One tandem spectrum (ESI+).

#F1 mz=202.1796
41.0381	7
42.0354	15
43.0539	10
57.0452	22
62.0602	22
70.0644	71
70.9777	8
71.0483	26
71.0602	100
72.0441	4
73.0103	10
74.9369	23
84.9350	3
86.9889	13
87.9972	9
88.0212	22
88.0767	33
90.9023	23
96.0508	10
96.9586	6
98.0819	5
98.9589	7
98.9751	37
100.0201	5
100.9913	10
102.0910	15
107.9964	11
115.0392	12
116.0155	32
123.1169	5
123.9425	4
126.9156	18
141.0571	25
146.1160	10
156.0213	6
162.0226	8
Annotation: Tentative composition C11H24NO2+. Much of the strong signal is not assigned to this ion. Observed at 1.9 min.

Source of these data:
Organism: Homo sapiens
Acquired on: 6545 Q-TOF LC/MS
Method: reversed-phase LC
Dose: 5 uL injection
Project: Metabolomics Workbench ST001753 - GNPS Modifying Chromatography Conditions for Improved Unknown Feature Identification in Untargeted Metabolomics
